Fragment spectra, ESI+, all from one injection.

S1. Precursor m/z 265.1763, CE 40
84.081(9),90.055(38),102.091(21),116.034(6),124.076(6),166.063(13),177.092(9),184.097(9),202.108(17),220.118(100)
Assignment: Likely formula C11H21NO5 ([M+NH4]+, ion C11H25N2O5+). RT = 3.4 min.
Annotated peaks: 220.118: C9H18NO5+ (loss of C2H7N); 202.108: C9H16NO4+ (loss of C2H9NO); 184.097: C9H14NO3+ (loss of C2H11NO2); 124.076: C7H10NO+ (loss of C4H15NO4); 116.034: C4H6NO3+ (loss of C7H19NO2); 102.091: C5H12NO+ (loss of C6H13NO4); 90.055: C3H8NO2+ (loss of C8H17NO3); 84.081: C5H10N+ (loss of C6H15NO5)

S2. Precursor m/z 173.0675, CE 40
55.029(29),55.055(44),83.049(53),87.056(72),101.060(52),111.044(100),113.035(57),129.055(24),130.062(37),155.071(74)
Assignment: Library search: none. No formula scored well. Losses from the precursor: HNCO to 130.062. Small ions: 129.055 C6H9O3+, 113.035 C4H5N2O2+, 111.044 C6H7O2+, 101.060 C5H9O2+, 87.056 C3H7N2O+, 83.049 C5H7O+, 55.055 C4H7+, 55.029 C2H3N2+. The spectrum may be mixed. RT = 3.4 min

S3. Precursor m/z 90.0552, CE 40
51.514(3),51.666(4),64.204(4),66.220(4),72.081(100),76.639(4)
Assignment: Best ion formula, uncertain: C3H8NO2+. Possibly formed in the source. Some main peaks are unassigned, so the spectrum may be mixed. RT = 3.4 min

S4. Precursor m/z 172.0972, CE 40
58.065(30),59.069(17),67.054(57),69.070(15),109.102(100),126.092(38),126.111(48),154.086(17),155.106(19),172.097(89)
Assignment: The ion is C8H14NO3+. The spectrum may be mixed. RT = 3.4 min

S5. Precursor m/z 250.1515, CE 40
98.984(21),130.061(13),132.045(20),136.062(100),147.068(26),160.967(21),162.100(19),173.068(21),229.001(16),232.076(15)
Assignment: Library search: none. No formula scored well. RT = 3.4 min

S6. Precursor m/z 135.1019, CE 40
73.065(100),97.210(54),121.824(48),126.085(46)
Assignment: The ion is C6H15O3+. This scan alone may not settle the call. RT = 3.4 min

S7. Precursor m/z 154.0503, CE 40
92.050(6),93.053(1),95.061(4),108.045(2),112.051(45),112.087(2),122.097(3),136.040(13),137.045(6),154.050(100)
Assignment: Likely formula C7H7NO3 ([M+H]+, ion C7H8NO3+). The spectrum may be mixed. RT = 3.4 min

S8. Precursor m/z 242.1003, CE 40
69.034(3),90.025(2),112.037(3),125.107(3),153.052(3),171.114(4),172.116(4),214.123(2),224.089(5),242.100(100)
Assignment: [M+Na]+ of C9H17NO5; a weak lead is pantothenic acid, CC(C)(CO)C(O)C(=O)NCCC(=O)O or something close to it. RT = 3.4 min

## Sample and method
MS platform: Thermo Q Exactive HF-X Orbitrap
Method: positive ion data-dependent MS/MS
Run type: pooled QC
Sample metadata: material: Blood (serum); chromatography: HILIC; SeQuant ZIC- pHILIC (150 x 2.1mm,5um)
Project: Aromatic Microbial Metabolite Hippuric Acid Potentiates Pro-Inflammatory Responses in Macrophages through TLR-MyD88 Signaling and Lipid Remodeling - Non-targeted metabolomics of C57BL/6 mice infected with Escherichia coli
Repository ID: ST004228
